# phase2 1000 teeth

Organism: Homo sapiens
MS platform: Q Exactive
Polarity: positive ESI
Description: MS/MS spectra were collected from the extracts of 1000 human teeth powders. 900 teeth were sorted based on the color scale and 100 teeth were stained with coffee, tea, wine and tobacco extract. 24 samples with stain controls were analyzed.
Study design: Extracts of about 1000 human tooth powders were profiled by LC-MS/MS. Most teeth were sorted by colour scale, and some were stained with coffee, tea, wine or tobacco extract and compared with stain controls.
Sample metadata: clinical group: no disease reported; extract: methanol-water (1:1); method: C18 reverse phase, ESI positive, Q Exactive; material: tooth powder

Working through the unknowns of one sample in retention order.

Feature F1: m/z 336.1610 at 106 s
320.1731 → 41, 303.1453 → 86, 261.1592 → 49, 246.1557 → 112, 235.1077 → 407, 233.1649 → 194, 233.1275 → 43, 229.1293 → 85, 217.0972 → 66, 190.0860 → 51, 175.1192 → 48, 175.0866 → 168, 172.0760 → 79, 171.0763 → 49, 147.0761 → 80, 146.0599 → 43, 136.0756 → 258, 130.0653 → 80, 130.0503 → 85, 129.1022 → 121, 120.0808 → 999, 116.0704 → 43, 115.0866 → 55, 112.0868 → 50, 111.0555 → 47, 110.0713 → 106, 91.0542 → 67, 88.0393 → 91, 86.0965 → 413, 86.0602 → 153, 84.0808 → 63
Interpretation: Low-mass fragments fit 130.0653 C9H8N+, 130.0503 C5H8NO3+, 120.0808 C8H10N+, 115.0866 C5H11N2O+, 112.0868 C5H10N3+, 91.0542 C7H7+, 88.0393 C3H6NO2+, 86.0965 C5H12N+, 86.0602 C4H8NO+, 84.0808 C5H10N+. No formula scored well. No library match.

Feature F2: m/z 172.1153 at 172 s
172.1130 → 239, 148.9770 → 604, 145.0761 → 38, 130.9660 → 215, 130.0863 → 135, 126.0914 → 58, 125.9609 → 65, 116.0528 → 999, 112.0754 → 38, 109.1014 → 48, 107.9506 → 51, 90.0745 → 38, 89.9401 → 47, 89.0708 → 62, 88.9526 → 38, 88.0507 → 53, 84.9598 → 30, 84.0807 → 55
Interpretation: Ion formula C9H18NS+; adduct and structure open. This scan alone may not settle the call.
Possible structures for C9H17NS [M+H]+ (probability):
- CC1=NC(CC(C)C)SC1C, p=8%
- CCC(C)CCCCN=C=S (in silico), p=3%
- none of these, p=89%
Peak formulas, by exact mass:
- 84.0807: C5H10N+ loss of C4H8S
- 109.1014: C8H13+ loss of CH5NS
- 116.0528: C5H10NS+ loss of C4H8

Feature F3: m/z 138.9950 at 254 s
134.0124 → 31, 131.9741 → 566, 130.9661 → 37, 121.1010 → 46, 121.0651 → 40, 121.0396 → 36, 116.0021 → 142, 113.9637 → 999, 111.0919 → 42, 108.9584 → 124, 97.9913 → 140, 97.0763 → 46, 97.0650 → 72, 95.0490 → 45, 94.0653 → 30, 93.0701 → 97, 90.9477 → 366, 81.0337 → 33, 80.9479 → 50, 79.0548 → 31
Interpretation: Likely inorganic or metal-containing ion.

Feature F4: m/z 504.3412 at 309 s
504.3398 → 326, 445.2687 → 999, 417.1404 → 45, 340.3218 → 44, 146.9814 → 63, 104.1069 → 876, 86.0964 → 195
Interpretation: Tentatively the lipid LPC O-16:0 (C24H52NO6P, [M+Na]+).
Peak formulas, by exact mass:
- 86.0964: C5H12N+
- 104.1069: C5H14NO+
- 146.9814: C2H5NaO4P+
- 340.3218: C21H42NO2+
- 445.2687: C21H43NaO6P+ loss of C3H9N
- 504.3398: C24H52NNaO6P+ precursor

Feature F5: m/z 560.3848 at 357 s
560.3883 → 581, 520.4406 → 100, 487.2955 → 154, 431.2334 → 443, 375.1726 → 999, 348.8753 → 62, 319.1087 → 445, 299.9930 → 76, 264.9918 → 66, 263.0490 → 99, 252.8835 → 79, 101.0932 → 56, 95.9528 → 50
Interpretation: Candidate ion formulas, none certain: C33H55NO4P+ 0.21. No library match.

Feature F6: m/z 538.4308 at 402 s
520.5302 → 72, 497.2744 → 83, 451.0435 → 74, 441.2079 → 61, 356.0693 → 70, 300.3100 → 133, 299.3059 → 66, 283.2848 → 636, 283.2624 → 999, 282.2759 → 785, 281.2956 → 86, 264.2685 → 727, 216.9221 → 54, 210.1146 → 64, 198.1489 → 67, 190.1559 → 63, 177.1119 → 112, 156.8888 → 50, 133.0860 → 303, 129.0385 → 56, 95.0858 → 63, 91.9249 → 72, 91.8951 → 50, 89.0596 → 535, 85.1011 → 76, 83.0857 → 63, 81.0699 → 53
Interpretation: Ion formula probably C28H60NO8+. This spectrum alone may not be enough to confirm it.
Peak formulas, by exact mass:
- 81.0699: C6H9+
- 83.0857: C6H11+
- 85.1011: C6H13+
- 95.0858: C7H11+
- 198.1489: C11H20NO2+
- 264.2685: C18H34N+
- 283.2624: C18H35O2+

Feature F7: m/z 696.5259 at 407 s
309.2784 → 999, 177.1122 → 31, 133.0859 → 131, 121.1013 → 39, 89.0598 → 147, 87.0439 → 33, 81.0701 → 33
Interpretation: [M+NH4]+ of C36H70O11; a weak lead is CCCCCCCCC=CCCCCCCCC(=O)OCCOCCOCCOCCOCCOCCOCCOCCOCCO or something close to it. Likely class: Fatty Acyls.
Possible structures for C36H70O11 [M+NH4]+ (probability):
- CCCCCCCCC=CCCCCCCCC(=O)OCCOCCOCCOCCOCCOCCOCCOCCOCCO, p=65%
- none of these, p=35%
Peak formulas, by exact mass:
- 89.0598: C4H9O2+
- 133.0859: C6H13O3+
- 309.2784: C20H37O2+
